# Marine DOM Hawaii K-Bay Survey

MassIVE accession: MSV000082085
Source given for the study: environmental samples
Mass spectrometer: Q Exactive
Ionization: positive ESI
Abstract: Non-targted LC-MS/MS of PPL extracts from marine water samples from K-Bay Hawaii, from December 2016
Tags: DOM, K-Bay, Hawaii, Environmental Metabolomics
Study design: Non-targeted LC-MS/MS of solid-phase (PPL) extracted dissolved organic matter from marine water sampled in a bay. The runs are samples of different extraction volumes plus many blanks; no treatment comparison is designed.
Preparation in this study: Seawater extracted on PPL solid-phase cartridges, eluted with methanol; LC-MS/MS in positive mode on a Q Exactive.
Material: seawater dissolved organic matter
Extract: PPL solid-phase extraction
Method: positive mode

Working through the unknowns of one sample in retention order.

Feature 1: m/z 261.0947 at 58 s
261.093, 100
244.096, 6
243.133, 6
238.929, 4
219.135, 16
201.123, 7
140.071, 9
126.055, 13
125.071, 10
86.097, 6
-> Low-mass fragments fit 86.097 C5H12N+.

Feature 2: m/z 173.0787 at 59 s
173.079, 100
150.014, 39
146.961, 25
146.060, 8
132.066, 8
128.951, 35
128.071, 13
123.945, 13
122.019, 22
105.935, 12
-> Low-mass fragments fit 132.066 C5H10NO3+.

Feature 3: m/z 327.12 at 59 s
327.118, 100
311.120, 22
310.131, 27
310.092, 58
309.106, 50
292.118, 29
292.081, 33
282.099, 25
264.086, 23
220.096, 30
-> Unknown.

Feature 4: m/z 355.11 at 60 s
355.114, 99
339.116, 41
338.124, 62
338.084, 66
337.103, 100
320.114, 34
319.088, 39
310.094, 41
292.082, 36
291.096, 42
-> Unknown.

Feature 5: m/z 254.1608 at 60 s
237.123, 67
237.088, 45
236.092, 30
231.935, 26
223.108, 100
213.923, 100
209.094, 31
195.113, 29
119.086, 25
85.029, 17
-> Likely inorganic or metal-containing ion. This scan alone may not settle the call. Confidence 0.52.

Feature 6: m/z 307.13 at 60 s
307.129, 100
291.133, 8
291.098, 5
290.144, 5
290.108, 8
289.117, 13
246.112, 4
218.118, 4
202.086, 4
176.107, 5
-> Unassigned.

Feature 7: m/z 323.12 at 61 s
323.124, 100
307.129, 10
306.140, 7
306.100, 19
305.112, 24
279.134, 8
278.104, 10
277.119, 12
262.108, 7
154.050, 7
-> Low-mass fragments fit 154.050 C7H8NO3+.

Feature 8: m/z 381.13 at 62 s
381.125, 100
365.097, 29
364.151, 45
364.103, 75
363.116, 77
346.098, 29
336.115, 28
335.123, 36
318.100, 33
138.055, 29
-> Unassigned.

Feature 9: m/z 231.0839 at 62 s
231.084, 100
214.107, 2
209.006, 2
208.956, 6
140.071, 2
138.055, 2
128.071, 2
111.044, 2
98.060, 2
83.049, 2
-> Likely inorganic or metal-containing ion. This scan alone may not settle the call. Confidence 0.78.

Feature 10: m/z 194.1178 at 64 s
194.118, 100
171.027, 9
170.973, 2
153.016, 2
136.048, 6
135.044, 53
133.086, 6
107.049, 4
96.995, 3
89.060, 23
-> Low-mass fragments fit 107.049 C7H7O+, 89.060 C4H9O2+.

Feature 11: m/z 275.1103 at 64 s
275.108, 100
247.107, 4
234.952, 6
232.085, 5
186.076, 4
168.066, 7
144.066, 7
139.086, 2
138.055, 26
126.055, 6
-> Low-mass fragments fit 168.066 C8H10NO3+, 144.066 C6H10NO3+, 138.055 C7H8NO2+.

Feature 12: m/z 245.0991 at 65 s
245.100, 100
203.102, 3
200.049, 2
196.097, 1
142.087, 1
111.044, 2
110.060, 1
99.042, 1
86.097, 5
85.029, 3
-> Low-mass fragments fit 86.097 C5H12N+.

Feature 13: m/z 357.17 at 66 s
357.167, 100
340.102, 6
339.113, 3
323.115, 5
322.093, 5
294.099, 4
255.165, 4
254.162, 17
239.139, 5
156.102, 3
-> Low-mass fragments fit 156.102 C8H14NO2+.

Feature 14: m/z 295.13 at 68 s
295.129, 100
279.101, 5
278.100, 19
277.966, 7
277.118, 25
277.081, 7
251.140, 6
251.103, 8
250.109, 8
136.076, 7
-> Likely calcium adduct ion: CaC11H24N2O3Na+. Confidence 0.60.

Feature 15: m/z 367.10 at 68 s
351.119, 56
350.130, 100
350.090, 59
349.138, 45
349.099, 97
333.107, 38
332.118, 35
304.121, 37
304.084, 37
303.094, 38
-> Unknown.
